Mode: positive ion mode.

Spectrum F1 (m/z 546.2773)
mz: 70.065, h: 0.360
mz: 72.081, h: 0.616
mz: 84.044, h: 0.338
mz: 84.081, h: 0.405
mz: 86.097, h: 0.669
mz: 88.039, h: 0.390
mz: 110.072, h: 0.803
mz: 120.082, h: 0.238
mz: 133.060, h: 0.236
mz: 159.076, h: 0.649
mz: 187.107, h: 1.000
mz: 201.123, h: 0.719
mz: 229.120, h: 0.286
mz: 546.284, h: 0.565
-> Small ions: 88.039 C3H6NO2+, 86.097 C5H12N+, 84.081 C5H10N+, 84.044 C4H6NO+, 72.081 C4H10N+, 70.065 C4H8N+. Possible markers: 86.097 (leucine or isoleucine immonium), 84.081 (lysine or pipecolate immonium), 84.044 (glutamate or glutamine fragment). The spectrum may be mixed. It comes off at 7.9 min. Energy setting: 32.

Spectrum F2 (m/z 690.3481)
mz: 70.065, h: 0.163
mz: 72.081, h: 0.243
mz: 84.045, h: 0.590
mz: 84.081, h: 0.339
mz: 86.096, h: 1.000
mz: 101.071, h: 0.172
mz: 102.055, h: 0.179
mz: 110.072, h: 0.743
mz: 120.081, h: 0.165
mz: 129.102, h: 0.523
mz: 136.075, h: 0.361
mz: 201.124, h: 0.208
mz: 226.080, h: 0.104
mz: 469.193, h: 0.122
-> Small ions: 129.102 C6H13N2O+, 120.081 C8H10N+, 110.072 C5H8N3+, 102.055 C4H8NO2+, 101.071 C4H9N2O+, 86.096 C5H12N+, 84.081 C5H10N+, 84.045 C4H6NO+, 72.081 C4H10N+, 70.065 C4H8N+. Possible markers: 120.081 (phenylalanine immonium), 110.072 (histidine immonium), 86.096 (leucine or isoleucine immonium). The spectrum may be mixed. It comes off at 7.9 min. Energy setting: 32.

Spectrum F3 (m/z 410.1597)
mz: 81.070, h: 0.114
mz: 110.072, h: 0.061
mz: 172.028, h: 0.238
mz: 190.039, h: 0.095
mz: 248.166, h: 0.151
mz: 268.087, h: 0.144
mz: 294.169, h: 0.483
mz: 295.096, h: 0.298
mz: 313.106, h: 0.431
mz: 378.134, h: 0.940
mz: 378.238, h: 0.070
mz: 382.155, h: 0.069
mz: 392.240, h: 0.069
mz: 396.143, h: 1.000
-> Neutral losses: CH4O to 378.134. Small ions: 110.072 C5H8N3+, 81.070 C6H9+. It comes off at 7.9 min. Energy setting: 32.

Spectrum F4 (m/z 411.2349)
mz: 65.044, h: 0.034
mz: 71.049, h: 0.112, ion: C4H7O+
mz: 110.072, h: 0.112
mz: 113.060, h: 0.209, ion: C6H9O2+
mz: 193.035, h: 1.000, ion: C6H9O7+
mz: 295.178, h: 0.127
mz: 314.108, h: 0.055
mz: 379.140, h: 0.219
mz: 393.230, h: 0.068
mz: 397.148, h: 0.232
-> Likely formula C20H36O7 ([M+Na]+, ion C20H36NaO7+). A better scan would help confirm this. The spectrum may be mixed. It comes off at 7.9 min. Energy setting: 32.

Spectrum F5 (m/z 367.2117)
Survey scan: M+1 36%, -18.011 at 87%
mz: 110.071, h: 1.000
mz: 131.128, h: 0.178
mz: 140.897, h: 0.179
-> Ion formula C20H31O6+; adduct and structure open. A better scan would help confirm this. It comes off at 8.0 min. Energy setting: 32.

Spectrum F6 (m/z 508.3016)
mz: 70.065, h: 0.132, ion: C4H8N+
mz: 72.081, h: 0.067, ion: C4H10N+
mz: 84.044, h: 0.098, ion: C4H6NO+
mz: 84.081, h: 0.084, ion: C5H10N+
mz: 86.096, h: 0.235, ion: C5H12N+
mz: 110.071, h: 0.721, ion: C5H8N3+
mz: 120.081, h: 0.075, ion: C8H10N+
mz: 129.102, h: 0.104, ion: C6H13N2O+
mz: 156.077, h: 0.451, ion: C6H10N3O2+
mz: 201.125, h: 0.104
mz: 426.277, h: 0.058, ion: C25H36N3O3+
mz: 444.290, h: 0.302
mz: 490.291, h: 0.865, ion: C26H40N3O6+
mz: 508.304, h: 1.000, ion: C26H42N3O7+ precursor
-> Ion formula probably C26H42N3O7+. It comes off at 8.0 min. Energy setting: 32.

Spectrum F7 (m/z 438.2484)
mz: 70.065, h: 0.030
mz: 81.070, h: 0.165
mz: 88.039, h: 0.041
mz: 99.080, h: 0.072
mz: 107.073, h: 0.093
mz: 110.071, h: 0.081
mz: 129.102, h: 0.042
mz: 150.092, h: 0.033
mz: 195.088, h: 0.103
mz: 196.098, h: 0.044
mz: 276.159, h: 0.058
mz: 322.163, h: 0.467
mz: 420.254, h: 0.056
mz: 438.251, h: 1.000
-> Ion formula probably C23H36NO7+. A better scan would help confirm this. The spectrum may be mixed. It comes off at 8.0 min. Energy setting: 32.

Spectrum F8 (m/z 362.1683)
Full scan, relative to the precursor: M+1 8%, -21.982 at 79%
mz: 138.053, h: 0.175, ion: C5H9NNaO2+
mz: 186.906, h: 0.009
mz: 219.111, h: 0.015, ion: C10H16N2NaO2+
mz: 247.105, h: 0.022, ion: C11H16N2NaO3+
mz: 265.116, h: 0.150, ion: C11H18N2NaO4+
mz: 362.168, h: 1.000, ion: C16H25N3NaO5+ precursor
-> [M+Na]+ of C16H25N3O5; a weak lead is CC(C)CC(NC(=O)C1CCC(=O)N1)C(=O)N1CCCC1C(=O)O or something close to it. It comes off at 8.0 min. Energy setting: 32.
Possible structures for C16H25N3O5 [M+Na]+ (probability): CCC(C)C(NC(=O)C1CCC(=O)N1)C(=O)N1CCCC1C(=O)O: 29%; CC(C)CC(NC(=O)C1CCC(=O)N1)C(=O)N1CCCC1C(=O)O: 26%; not listed: 45%

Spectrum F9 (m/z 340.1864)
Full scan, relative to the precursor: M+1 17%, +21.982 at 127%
mz: 70.065, h: 0.148, ion: C4H8N+
mz: 84.044, h: 0.051, ion: C4H6NO+
mz: 86.096, h: 0.117, ion: C5H12N+
mz: 116.071, h: 1.000, ion: C5H10NO2+
mz: 197.129, h: 0.182, ion: C10H17N2O2+
mz: 225.124, h: 0.034
mz: 249.097, h: 0.010
-> [M+H]+ of C16H25N3O5; a weak lead is CCC(C)C(NC(=O)C1CCC(=O)N1)C(=O)N1CCCC1C(=O)O or something close to it. It comes off at 8.0 min. Energy setting: 32.
Possible structures for C16H25N3O5 [M+H]+ (probability): CCC(C)C(NC(=O)C1CCC(=O)N1)C(=O)N1CCCC1C(=O)O: 60%; CC(C)CC(NC(=O)C1CCC(=O)N1)C(=O)N1CCCC1C(=O)O: 11%; not listed: 29%

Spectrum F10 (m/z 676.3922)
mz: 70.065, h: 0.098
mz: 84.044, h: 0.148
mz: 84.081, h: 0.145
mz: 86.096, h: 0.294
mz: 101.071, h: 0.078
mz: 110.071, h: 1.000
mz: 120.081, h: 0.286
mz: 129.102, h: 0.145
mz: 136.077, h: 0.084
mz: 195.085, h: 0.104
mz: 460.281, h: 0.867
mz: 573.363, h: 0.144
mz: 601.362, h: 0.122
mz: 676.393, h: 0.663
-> Ranked ion formulas (unconfirmed): C34H54N5O9+ 0.11. Small ions: 129.102 C6H13N2O+, 120.081 C8H10N+, 110.071 C5H8N3+, 101.071 C4H9N2O+, 86.096 C5H12N+, 84.081 C5H10N+, 84.044 C4H6NO+, 70.065 C4H8N+. Possible markers: 120.081 (phenylalanine immonium), 110.071 (histidine immonium), 86.096 (leucine or isoleucine immonium). The spectrum may be mixed. It comes off at 8.0 min. Energy setting: 32.

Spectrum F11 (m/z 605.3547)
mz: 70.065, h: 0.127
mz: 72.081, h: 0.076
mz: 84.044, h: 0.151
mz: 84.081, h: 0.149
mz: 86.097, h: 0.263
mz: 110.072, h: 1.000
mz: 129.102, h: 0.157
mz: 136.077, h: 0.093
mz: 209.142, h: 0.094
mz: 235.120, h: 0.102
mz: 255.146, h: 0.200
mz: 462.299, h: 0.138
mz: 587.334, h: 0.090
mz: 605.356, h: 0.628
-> Small ions: 129.102 C6H13N2O+, 110.072 C5H8N3+, 86.097 C5H12N+, 84.081 C5H10N+, 84.044 C4H6NO+, 72.081 C4H10N+, 70.065 C4H8N+. Possible markers: 110.072 (histidine immonium), 86.097 (leucine or isoleucine immonium), 84.044 (glutamate or glutamine fragment). The spectrum may be mixed. It comes off at 8.0 min. Energy setting: 32.

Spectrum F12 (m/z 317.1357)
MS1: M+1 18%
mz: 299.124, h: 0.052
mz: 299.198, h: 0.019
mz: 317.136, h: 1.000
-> Ion formula probably C16H22NaO5+. It comes off at 8.0 min. Energy setting: 32.

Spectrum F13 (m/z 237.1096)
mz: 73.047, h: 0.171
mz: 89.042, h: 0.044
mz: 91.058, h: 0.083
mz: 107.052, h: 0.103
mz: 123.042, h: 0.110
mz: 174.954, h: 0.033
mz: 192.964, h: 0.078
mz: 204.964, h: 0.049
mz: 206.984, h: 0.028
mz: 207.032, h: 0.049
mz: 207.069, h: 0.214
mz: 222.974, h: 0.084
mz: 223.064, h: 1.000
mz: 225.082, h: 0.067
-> Reads as siloxane background ion. The spectrum may be mixed. It comes off at 8.1 min. Energy setting: 32.

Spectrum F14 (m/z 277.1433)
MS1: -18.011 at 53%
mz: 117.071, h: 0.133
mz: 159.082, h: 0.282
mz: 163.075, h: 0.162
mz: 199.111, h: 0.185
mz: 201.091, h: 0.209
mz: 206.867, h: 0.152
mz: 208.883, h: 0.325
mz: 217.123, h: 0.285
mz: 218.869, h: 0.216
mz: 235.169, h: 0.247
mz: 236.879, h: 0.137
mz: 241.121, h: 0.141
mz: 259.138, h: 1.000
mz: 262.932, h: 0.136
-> Ion formula probably C16H21O4+. Another ion of the same compound would help confirm this. Some main peaks are unassigned, so the spectrum may be mixed. It comes off at 8.1 min. Energy setting: 32.

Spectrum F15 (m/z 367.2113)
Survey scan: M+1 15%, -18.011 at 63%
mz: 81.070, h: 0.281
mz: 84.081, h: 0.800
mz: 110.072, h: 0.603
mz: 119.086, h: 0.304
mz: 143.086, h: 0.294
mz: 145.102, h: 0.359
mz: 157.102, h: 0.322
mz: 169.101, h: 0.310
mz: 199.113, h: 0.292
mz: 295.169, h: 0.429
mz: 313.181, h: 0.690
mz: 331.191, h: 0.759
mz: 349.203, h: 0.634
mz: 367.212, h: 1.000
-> Neutral losses: 2 H2O to 331.191. Small ions: 119.086 C9H11+, 110.072 C5H8N3+, 84.081 C5H10N+, 81.070 C6H9+. Possible markers: 110.072 (histidine immonium), 84.081 (lysine or pipecolate immonium). It comes off at 8.1 min. Energy setting: 32.

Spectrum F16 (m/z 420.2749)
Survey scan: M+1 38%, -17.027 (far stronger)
mz: 70.065, h: 0.903, ion: C4H8N+
mz: 72.082, h: 0.032
mz: 84.080, h: 0.050, ion: C5H10N+
mz: 86.096, h: 0.031
mz: 162.199, h: 0.025
mz: 180.138, h: 0.109, ion: C11H18NO+
mz: 198.149, h: 1.000, ion: C11H20NO2+
mz: 275.041, h: 0.043
mz: 293.046, h: 0.230
mz: 294.056, h: 0.044
mz: 302.811, h: 0.039
mz: 389.103, h: 0.081
mz: 402.108, h: 0.036
mz: 420.274, h: 0.890, ion: C24H38NO5+ precursor
-> Ion formula probably C24H38NO5+. It comes off at 8.1 min. Energy setting: 32.

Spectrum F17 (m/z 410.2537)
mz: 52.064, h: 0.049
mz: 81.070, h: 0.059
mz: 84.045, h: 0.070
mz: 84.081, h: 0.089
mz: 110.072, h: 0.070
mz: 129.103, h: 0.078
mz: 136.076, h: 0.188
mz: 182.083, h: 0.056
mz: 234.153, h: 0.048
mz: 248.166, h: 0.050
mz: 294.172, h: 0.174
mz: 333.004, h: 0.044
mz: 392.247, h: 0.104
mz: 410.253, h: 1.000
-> Ion formula C22H36NO6+; adduct and structure open. A better scan would help confirm this. It comes off at 8.1 min. Energy setting: 32.

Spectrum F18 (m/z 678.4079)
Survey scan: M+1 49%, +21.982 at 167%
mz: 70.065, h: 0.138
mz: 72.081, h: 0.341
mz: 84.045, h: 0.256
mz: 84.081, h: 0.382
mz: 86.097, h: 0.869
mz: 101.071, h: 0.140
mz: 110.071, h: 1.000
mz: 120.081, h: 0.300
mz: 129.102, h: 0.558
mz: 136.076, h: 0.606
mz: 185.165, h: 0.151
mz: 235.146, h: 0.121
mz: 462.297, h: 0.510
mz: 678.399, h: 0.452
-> Ranked ion formulas (unconfirmed): C34H56N5O9+ 0.32. Small ions: 136.076 C8H10NO+, 129.102 C6H13N2O+, 120.081 C8H10N+, 110.071 C5H8N3+, 101.071 C4H9N2O+, 86.097 C5H12N+, 84.081 C5H10N+, 84.045 C4H6NO+, 72.081 C4H10N+, 70.065 C4H8N+. Possible markers: 136.076 (tyrosine immonium), 120.081 (phenylalanine immonium), 110.071 (histidine immonium). It comes off at 8.2 min. Energy setting: 32.

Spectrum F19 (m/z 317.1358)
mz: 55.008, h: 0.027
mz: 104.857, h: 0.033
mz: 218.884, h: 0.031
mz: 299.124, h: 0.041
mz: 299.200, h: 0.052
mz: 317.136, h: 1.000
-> Ion formula C16H22NaO5+; adduct and structure open. A better scan would help confirm this. It comes off at 8.2 min. Energy setting: 32.

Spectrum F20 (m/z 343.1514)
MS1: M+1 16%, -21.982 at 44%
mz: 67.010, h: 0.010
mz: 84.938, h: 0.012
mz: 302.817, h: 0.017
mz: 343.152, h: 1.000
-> Ion formula probably C18H24NaO5+. Another ion of the same compound would help confirm this. It comes off at 8.2 min. Energy setting: 32.

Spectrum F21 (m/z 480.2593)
mz: 81.070, h: 0.135, ion: C6H9+
mz: 84.045, h: 0.120, ion: C4H6NO+
mz: 84.081, h: 0.199, ion: C5H10N+
mz: 86.097, h: 0.193, ion: C5H12N+
mz: 110.072, h: 0.207
mz: 129.103, h: 0.147
mz: 132.082, h: 0.083, ion: C9H10N+
mz: 136.076, h: 0.091, ion: C8H10NO+
mz: 156.078, h: 0.140
mz: 170.060, h: 0.076, ion: C11H8NO+
mz: 237.100, h: 0.080, ion: C12H15NO4+•
mz: 364.176, h: 0.491, ion: C19H26NO6+
mz: 462.316, h: 0.233
mz: 480.257, h: 1.000, ion: C25H38NO8+ precursor
-> Ion formula probably C25H38NO8+. A better scan would help confirm this. The spectrum may be mixed. It comes off at 8.2 min. Energy setting: 32.

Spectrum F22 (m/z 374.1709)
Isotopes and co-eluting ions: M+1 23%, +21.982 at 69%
mz: 70.065, h: 0.167, ion: C4H8N+
mz: 84.045, h: 0.039
mz: 116.071, h: 1.000, ion: C5H10NO2+
mz: 120.081, h: 0.218, ion: C8H10N+
mz: 186.091, h: 0.028
mz: 231.113, h: 0.203, ion: C13H15N2O2+
mz: 259.107, h: 0.020
-> [M+H]+ of C19H23N3O5; a weak lead is O=C1CCC(C(=O)NC(Cc2ccccc2)C(=O)N2CCCC2C(=O)O)N1 or something close to it. It comes off at 8.2 min. Energy setting: 32.
Possible structures (probability): O=C1CCC(C(=O)NC(Cc2ccccc2)C(=O)N2CCCC2C(=O)O)N1 as [M+H]+: 62%; Glu-Phe-Pro, NC(CCC(=O)O)C(=O)NC(Cc1ccccc1)C(=O)N1CCCC1C(=O)O as [M+H-H2O]+: 8%; not listed: 30%

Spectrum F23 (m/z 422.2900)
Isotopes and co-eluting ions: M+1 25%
mz: 70.065, h: 1.000, ion: C4H8N+
mz: 110.071, h: 0.026
mz: 138.092, h: 0.063, ion: C8H12NO+
mz: 146.915, h: 0.024
mz: 152.107, h: 0.110, ion: C9H14NO+
mz: 223.785, h: 0.022
mz: 263.056, h: 0.024
mz: 299.198, h: 0.051
mz: 317.210, h: 0.124, ion: C20H29O3+
mz: 335.224, h: 0.057
mz: 404.286, h: 0.031
mz: 422.291, h: 0.855, ion: C24H40NO5+ precursor
-> Ion formula probably C24H40NO5+. A better scan would help confirm this. It comes off at 8.2 min. Energy setting: 32.

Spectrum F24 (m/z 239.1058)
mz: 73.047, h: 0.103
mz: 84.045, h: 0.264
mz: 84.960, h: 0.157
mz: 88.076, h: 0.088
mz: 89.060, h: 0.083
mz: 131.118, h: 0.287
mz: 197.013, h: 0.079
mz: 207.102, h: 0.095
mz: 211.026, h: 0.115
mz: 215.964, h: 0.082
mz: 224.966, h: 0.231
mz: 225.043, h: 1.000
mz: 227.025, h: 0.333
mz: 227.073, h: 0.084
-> Small ions: 89.060 C4H9O2+, 88.076 C4H10NO+. The spectrum may be mixed. It comes off at 8.2 min. Energy setting: 32.

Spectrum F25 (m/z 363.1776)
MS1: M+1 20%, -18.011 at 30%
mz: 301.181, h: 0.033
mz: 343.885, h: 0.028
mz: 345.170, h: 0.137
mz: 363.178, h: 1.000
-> Ion formula C18H28NaO6+; adduct and structure open. A better scan would help confirm this. It comes off at 8.2 min. Energy setting: 32.

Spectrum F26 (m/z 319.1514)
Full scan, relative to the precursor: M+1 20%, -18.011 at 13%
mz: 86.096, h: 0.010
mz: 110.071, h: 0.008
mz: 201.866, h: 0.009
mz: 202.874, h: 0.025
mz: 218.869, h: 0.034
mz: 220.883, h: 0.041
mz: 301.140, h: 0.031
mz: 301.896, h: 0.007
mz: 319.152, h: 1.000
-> Neutral losses: H2O to 301.140. Small ions: 110.071 C5H8N3+, 86.096 C5H12N+. Possible markers: 110.071 (histidine immonium), 86.096 (leucine or isoleucine immonium). It comes off at 8.2 min. Energy setting: 32.

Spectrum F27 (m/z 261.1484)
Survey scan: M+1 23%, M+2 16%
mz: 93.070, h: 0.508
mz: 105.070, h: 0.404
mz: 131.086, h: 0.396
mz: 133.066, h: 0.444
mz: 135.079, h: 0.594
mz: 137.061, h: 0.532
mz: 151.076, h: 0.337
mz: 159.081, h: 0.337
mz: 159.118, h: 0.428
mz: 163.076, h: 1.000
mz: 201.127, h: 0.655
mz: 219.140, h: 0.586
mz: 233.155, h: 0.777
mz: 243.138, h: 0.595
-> Neutral losses: H2O to 243.138, C2H4O2 to 201.127. Small ions: 151.076 C9H11O2+, 105.070 C8H9+, 93.070 C7H9+. It comes off at 8.2 min. Energy setting: 32.

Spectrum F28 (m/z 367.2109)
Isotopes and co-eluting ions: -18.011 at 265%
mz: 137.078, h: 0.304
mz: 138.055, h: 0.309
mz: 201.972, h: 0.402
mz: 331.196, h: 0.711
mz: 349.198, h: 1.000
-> Ion formula C20H31O6+; adduct and structure open. A better scan would help confirm this. It comes off at 8.3 min. Energy setting: 32.

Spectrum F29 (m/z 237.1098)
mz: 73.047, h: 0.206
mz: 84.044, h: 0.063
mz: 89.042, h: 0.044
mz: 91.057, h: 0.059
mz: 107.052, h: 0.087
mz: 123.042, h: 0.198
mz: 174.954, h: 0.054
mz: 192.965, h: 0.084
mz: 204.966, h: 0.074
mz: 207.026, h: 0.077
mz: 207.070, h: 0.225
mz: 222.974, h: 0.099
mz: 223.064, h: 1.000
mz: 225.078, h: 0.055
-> Reads as siloxane background ion. The spectrum may be mixed. It comes off at 8.3 min. Energy setting: 32.

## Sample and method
Organism or sample type: Homo sapiens
Mass spectrometer: Thermo Q Exactive HF-X Orbitrap
Preparation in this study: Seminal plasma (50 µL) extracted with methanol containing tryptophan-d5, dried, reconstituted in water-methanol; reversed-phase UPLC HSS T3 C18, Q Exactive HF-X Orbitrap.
Clinical group: normal semen quality
Birth outcome: Live birth
Material: seminal plasma
Run details: seminal quality: NSQ
Data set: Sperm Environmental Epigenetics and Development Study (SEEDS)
